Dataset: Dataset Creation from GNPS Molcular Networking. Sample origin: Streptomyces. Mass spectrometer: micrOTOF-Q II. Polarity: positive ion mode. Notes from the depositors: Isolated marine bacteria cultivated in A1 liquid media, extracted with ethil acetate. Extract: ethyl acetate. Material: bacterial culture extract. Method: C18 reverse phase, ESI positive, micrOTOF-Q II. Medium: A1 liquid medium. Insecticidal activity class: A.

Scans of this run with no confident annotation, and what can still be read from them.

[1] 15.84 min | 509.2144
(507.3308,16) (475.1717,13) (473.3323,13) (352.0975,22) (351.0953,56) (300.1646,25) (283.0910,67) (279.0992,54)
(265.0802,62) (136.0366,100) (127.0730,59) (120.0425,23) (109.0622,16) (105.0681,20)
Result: No annotation.

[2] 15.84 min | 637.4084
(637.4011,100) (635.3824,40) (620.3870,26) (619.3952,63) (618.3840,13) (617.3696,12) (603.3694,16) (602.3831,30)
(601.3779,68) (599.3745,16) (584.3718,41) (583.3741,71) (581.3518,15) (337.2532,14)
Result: Tentative formulas, best first: C34H57N2O9+, score 0.16. Precursor loses H2O to 619.3952, 2 H2O to 601.3779, 3 H2O to 583.3741.

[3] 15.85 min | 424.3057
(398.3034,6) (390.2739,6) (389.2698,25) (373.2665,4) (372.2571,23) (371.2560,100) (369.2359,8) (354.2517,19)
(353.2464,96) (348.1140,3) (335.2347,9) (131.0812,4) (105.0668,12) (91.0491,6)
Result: C24H42NO5+; most likely C24H38O5 as [M+NH4]+. No structure assigned. Likely class: Steroids and steroid derivatives.
Possible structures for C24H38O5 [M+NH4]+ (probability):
- 7-Ketodeoxycholic acid, CC(CCC(=O)O)C1CCC2C3C(=O)CC4CC(O)CCC4(C)C3CC(O)C12C 0.30
- CC(CCC(=O)O)C1CCC2C3C(O)CC4CC(O)CCC4(C)C3C(=O)CC12C 0.04
- none of these 0.66
Annotated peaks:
- m/z 335.2347 C24H31O+
- m/z 353.2464 C24H33O2+
- m/z 371.2560 C24H35O3+
- m/z 389.2698 C24H37O4+

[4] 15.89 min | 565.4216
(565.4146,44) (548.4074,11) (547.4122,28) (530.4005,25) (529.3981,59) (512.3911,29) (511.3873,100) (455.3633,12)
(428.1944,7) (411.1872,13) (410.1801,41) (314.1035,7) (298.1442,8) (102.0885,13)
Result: Precursor loses 2 H2O to 529.3981, 3 H2O to 511.3873.

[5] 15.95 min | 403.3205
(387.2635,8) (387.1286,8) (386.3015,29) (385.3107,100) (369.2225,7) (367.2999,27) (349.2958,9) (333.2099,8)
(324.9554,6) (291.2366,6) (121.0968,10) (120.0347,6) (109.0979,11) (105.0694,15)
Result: Tentative formulas, best first: C26H43O3+, score 0.78. If C26H43O3+: fragments: 385.3107 C26H41O2+, 367.2999 C26H39O+, 105.0694 C8H9+.

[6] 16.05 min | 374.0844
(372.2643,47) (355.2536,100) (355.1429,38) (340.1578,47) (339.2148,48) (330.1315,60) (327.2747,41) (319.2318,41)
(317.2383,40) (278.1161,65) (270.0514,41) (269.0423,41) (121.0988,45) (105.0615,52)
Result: No annotation.

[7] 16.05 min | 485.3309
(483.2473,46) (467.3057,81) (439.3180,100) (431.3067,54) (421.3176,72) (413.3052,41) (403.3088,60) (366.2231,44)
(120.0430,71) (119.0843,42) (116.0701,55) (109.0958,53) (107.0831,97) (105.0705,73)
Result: Precursor loses CH2O2 to 439.3180. By mass alone: 116.0701 C5H10NO2+.

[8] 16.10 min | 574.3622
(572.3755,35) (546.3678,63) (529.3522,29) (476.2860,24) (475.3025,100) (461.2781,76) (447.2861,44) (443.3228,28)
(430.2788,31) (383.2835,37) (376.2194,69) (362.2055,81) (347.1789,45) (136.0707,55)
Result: Best ion formula, uncertain: C30H48N5O6+.
Annotated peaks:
- m/z 136.0707 C3H10N3O3+
- m/z 383.2835 C16H39N4O6+
- m/z 546.3678 C29H48N5O5+
